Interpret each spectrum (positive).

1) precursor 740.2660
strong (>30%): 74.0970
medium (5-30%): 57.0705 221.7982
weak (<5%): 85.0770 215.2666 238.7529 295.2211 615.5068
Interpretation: Low-mass fragments fit 74.0970 C4H12N+, 57.0705 C4H9+. Formula: undetermined. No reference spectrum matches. RT 1.2 min.

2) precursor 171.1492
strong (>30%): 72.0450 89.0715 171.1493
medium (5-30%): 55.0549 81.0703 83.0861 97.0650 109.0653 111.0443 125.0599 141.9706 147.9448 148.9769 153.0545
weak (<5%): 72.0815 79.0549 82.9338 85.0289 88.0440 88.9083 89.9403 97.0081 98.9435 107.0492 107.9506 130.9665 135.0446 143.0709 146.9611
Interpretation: Tentatively 3-Cyclohexyl-1,1-dimethylurea, CN(C)C(=O)NC1CCCCC1 (C9H18N2O, [M+H]+). RT 1.2 min.
Candidates for C9H18N2O [M+H]+, with the chance of each: 3-Cyclohexyl-1,1-dimethylurea, CN(C)C(=O)NC1CCCCC1 (0.50) | other (0.50)
Assigned peaks: 55.0549: C4H7+ | 72.0450: C3H6NO+ | 79.0549: C6H7+ | 81.0703: C6H9+ | 83.0861: C6H11+ | 89.0715: C3H9N2O+ | 97.0650: C6H9O+ | 171.1493: C9H19N2O+ (precursor)

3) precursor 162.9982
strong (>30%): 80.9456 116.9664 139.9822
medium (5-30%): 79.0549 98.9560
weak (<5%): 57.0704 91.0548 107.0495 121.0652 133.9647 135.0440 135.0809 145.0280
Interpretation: Reads as inorganic or metal-containing ion. RT 1.2 min.

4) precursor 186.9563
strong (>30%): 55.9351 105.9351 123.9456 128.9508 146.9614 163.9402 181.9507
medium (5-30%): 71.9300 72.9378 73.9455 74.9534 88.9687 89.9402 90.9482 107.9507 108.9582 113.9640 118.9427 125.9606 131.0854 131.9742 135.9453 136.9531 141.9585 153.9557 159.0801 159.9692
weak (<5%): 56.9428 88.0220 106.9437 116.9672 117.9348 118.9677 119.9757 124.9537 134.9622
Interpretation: Reads as inorganic or metal-containing ion. RT 1.2 min.

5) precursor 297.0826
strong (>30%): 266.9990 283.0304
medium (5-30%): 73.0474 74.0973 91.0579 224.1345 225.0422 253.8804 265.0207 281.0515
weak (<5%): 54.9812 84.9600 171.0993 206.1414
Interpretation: Likely iron adduct ion: FeC10H25O4S+. RT 1.2 min.

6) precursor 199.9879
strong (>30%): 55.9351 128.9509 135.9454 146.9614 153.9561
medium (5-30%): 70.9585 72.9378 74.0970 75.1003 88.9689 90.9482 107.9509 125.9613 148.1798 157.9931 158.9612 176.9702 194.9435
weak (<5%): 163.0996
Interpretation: Reads as inorganic or metal-containing ion. RT 1.2 min.

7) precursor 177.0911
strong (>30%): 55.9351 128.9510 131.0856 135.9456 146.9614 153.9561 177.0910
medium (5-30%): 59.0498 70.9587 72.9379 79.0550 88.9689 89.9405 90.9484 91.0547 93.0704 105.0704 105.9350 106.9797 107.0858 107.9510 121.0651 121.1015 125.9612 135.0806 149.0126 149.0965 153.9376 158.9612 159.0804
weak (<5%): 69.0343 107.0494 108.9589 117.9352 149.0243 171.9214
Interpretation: Tentative composition C11H13O2+. Some main peaks are unassigned, so the spectrum may be mixed. RT 1.2 min.

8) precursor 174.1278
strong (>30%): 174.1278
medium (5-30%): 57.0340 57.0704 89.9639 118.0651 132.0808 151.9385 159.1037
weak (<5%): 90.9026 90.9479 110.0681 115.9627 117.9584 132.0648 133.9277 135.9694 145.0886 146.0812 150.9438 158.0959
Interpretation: Ion formula C12H16N+; adduct and structure open. A better scan would help confirm this. RT 1.2 min.

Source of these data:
Mass spectrometer: Q Exactive
Run details: run type: blank; method: LC-MS/MS positive mode, Q Exactive
Title: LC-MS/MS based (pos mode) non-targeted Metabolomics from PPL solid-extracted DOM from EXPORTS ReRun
Tags: dom, EXPORTS, Marine Metabolomics
